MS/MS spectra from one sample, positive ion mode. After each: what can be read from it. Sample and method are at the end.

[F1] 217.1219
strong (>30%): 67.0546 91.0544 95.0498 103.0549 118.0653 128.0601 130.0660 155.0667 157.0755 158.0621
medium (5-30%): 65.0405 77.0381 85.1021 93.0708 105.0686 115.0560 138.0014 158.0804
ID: Best ion formula, uncertain: C14H17O2+. Some main peaks are unassigned, so the spectrum may be mixed. Retention time: 325 s.

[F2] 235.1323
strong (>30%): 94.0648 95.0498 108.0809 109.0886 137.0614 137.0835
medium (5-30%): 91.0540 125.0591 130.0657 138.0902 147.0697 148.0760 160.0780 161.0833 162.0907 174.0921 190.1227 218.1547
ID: Best ion formula, uncertain: C14H19O3+. This ion alone may not settle the call. Some main peaks are unassigned, so the spectrum may be mixed. Retention time: 325 s.

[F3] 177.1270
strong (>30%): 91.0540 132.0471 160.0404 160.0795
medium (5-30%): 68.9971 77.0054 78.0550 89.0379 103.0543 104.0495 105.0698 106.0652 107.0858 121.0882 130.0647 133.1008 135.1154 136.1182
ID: Best ion formula, uncertain: C12H17O+. Some main peaks are unassigned, so the spectrum may be mixed. Retention time: 332 s.

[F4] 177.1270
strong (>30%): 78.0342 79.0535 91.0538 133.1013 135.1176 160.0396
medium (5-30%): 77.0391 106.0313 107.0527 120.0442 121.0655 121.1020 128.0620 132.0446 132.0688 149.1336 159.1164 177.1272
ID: Ion formula C12H17O+; adduct and structure open. Retention time: 334 s.

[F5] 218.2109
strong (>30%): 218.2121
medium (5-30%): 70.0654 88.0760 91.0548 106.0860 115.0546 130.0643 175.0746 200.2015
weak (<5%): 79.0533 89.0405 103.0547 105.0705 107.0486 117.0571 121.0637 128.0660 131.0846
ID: Ion C12H28NO2+, likely [M+H]+ of C12H27NO2; structure open. Retention time: 335 s.

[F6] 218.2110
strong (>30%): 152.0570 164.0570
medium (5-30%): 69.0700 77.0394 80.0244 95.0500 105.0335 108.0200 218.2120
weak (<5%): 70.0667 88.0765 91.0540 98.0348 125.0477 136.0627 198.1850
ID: Ion formula C12H28NO2+; adduct and structure open. A better scan would help confirm this. Some main peaks are unassigned, so the spectrum may be mixed. Retention time: 341 s.

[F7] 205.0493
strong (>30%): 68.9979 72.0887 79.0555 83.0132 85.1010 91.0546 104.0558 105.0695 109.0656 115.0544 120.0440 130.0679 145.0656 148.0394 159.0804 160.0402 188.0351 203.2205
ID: Best ion formula, uncertain: C11H9O4+. Some main peaks are unassigned, so the spectrum may be mixed. Retention time: 344 s.

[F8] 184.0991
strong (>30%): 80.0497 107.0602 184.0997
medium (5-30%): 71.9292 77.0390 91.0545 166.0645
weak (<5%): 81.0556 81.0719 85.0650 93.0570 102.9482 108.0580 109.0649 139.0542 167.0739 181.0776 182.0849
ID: Best ion formula, uncertain: C8H15N3P+. Retention time: 348 s.

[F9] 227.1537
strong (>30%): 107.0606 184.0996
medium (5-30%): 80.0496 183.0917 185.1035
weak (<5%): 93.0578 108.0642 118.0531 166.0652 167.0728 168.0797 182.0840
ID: [M+H]+ of C15H18N2, probably N-Isopropyl-N-phenyl-p-phenylenediamine, CC(C)Nc1ccc(Nc2ccccc2)cc1. Class: Organonitrogen compounds. (p = 0.85). Retention time: 348 s.
Assigned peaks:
184.0996 C12H12N2+•
183.0917 C12H11N2+ (C3H8 lost)
107.0606 C6H7N2+
80.0496 C5H6N+
Structure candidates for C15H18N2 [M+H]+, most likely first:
N-Isopropyl-N-phenyl-p-phenylenediamine, CC(C)Nc1ccc(Nc2ccccc2)cc1 0.85
other 0.15

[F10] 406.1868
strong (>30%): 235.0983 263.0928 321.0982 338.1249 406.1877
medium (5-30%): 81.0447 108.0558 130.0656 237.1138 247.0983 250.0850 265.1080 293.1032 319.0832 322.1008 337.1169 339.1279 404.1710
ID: Formula candidates: C22H24N5O3+ 0.32. Neutral losses: C5H8 to 338.1249. Small ions: 130.0656 C9H8N+, 81.0447 C4H5N2+. Retention time: 349 s.

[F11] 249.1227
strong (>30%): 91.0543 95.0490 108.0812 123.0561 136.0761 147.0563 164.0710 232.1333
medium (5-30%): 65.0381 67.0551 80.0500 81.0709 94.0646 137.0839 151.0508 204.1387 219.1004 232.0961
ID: Best ion formula, uncertain: C13H17N2O3+. (p = 0.64). Retention time: 352 s.
Assigned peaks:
232.0961 C13H14NO3+ (NH3 lost)
164.0710 C9H10NO2+ (C4H7NO lost)
151.0508 C7H7N2O2+ (C6H10O lost)
147.0563 C8H7N2O+
137.0839 C8H11NO+•
136.0761 C8H10NO+
123.0561 C6H7N2O+
108.0812 C7H10N+
95.0490 C6H7O+
94.0646 C6H8N+
91.0543 C7H7+
81.0709 C6H9+
80.0500 C5H6N+
67.0551 C5H7+
65.0381 C5H5+

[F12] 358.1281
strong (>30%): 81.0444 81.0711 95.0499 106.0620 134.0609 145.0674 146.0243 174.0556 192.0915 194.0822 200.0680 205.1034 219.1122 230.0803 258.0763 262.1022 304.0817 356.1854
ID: Best ion formula, uncertain: C19H20NO6+. A better scan would help confirm this. (p = 0.79). Retention time: 373 s.
Assigned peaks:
304.0817 C15H14NO6+ (C4H6 lost)
258.0763 C14H12NO4+
230.0803 C13H12NO3+
200.0680 C9H12O5+•
194.0822 C10H12NO3+
174.0556 C10H8NO2+
134.0609 C8H8NO+
95.0499 C6H7O+

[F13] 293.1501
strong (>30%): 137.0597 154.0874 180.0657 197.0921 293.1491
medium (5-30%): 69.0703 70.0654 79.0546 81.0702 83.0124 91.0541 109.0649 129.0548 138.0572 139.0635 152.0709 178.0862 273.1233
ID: Formula candidates: C15H21N2O4+ 0.11. Small ions: 154.0874 C8H12NO2+, 152.0709 C8H10NO2+, 91.0541 C7H7+, 83.0124 C4H3O2+, 81.0702 C6H9+, 79.0546 C6H7+, 70.0654 C4H8N+, 69.0703 C5H9+. Often a marker: 91.0541 (benzyl or tropylium); isomers are possible. Retention time: 378 s.

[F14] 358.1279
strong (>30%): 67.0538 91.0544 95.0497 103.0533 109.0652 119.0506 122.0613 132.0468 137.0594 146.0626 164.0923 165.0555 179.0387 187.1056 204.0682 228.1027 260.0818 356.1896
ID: Ion C19H20NO6+, likely [M+H]+ of C19H19NO6; structure open. Retention time: 379 s.

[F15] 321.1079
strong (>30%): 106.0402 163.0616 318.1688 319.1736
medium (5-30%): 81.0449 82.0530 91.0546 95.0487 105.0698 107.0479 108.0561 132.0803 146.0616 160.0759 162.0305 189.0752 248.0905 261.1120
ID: Best ion formula, uncertain: C15H17N2O6+. May be an in-source fragment. Retention time: 380 s.

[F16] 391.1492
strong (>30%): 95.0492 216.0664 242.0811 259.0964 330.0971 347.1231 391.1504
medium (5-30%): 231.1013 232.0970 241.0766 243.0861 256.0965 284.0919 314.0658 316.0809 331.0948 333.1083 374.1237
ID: Ion C19H23N2O7+, likely [M+H]+ of C19H22N2O7; structure open. (p = 0.81). Retention time: 386 s.
Assigned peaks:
391.1504 C19H23N2O7+ (precursor)
374.1237 C19H20NO7+ (NH3 lost)
347.1231 C17H19N2O6+ (C2H4O lost)
333.1083 C16H17N2O6+ (C3H6O lost)
330.0971 C17H16NO6+ (C2H7NO lost)
316.0809 C16H14NO6+ (C3H9NO lost)
314.0658 C16H12NO6+ (C3H11NO lost)
284.0919 C16H14NO4+
259.0964 C15H15O4+
256.0965 C15H14NO3+
242.0811 C14H12NO3+
241.0766 C17H9N2+
232.0970 C13H14NO3+
231.1013 C14H15O3+
216.0664 C12H10NO3+
95.0492 C6H7O+

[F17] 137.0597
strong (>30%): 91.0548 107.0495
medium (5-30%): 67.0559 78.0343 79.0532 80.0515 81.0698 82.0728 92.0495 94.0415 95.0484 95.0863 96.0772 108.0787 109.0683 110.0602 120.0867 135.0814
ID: Ion C8H9O2+, likely [M+H]+ of C8H8O2; structure open. Retention time: 397 s.

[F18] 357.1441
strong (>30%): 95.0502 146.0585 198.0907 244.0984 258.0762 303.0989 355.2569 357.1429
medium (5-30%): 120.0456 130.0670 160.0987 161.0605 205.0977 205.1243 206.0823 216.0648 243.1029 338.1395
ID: Unassigned. Retention time: 398 s.

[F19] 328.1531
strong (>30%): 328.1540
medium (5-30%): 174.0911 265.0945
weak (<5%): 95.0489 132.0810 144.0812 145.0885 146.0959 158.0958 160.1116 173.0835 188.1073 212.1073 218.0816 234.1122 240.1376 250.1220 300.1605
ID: Ion C19H22NO4+, likely [M+H]+ of C19H21NO4; structure open. (p = 0.84). Retention time: 412 s.
Assigned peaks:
328.1540 C19H22NO4+ (precursor)
300.1605 C18H22NO3+ (CO lost)
250.1220 C17H16NO+ (C2H6O3 lost)
240.1376 C16H18NO+ (C3H4O3 lost)
234.1122 C13H16NO3+ (C6H6O lost)
218.0816 C12H12NO3+
212.1073 C14H14NO+
188.1073 C12H14NO+
174.0911 C11H12NO+
173.0835 C11H11NO+•
160.1116 C11H14N+
158.0958 C11H12N+
146.0959 C10H12N+
145.0885 C10H11N+•
144.0812 C10H10N+
132.0810 C9H10N+
95.0489 C6H7O+

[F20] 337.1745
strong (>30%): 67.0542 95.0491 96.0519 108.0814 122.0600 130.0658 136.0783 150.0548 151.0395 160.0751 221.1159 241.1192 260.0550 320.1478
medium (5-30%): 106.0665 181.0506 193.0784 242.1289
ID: Best ion formula, uncertain: C17H25N2O5+. (p = 0.69). Retention time: 413 s.
Assigned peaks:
320.1478 C17H22NO5+ (NH3 lost)
242.1289 C16H18O2+•
241.1192 C11H17N2O4+ (C6H8O lost)
181.0506 C9H9O4+
160.0751 C10H10NO+
151.0395 C8H7O3+
150.0548 C8H8NO2+
130.0658 C9H8N+
122.0600 C7H8NO+
108.0814 C7H10N+
95.0491 C6H7O+
67.0542 C5H7+

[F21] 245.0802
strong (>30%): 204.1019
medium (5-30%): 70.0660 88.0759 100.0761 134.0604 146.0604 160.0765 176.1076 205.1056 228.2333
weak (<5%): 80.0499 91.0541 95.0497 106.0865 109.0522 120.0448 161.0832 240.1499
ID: Best ion formula, uncertain: C14H13O4+. This ion alone may not settle the call. Some main peaks are unassigned, so the spectrum may be mixed. Retention time: 415 s.

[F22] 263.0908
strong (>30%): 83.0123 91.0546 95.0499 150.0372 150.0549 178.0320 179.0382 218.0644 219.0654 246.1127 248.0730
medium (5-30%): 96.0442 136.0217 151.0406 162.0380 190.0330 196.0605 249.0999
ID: Best ion formula, uncertain: C14H15O5+. Some main peaks are unassigned, so the spectrum may be mixed. Retention time: 416 s.

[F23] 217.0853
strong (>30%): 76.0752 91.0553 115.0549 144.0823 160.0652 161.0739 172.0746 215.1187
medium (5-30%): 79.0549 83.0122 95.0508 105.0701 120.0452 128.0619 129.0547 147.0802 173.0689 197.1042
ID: Best ion formula, uncertain: C13H13O3+. Some main peaks are unassigned, so the spectrum may be mixed. Retention time: 416 s.

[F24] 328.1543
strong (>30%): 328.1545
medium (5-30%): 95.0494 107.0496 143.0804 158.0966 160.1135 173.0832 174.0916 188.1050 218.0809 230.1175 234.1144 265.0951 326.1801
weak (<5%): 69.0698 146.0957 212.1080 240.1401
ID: Best ion formula, uncertain: C19H22NO4+. A better scan would help confirm this. (p = 0.81). Retention time: 416 s.
Assigned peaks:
328.1545 C19H22NO4+ (precursor)
230.1175 C14H16NO2+ (C5H6O2 lost)
218.0809 C12H12NO3+
212.1080 C14H14NO+
174.0916 C11H12NO+
173.0832 C11H11NO+•
158.0966 C11H12N+
146.0957 C10H12N+
107.0496 C7H7O+
95.0494 C6H7O+
69.0698 C5H9+

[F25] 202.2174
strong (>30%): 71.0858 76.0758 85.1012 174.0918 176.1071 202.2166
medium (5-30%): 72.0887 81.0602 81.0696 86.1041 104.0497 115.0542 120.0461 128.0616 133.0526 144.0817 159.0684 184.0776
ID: Small ions: 85.1012 C6H13+, 76.0758 C3H10NO+, 71.0858 C5H11+. Retention time: 418 s.

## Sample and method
Organism or sample type: Penicillium chrysogenum
Acquired on: impact II
Preparation in this study: Fungal extracts analyzed on a Bruker Impact II QTOF mass spectrometer.
Sample metadata: material: fungal extract
Dataset: Set of Amazonian fungal strains part 3
Repository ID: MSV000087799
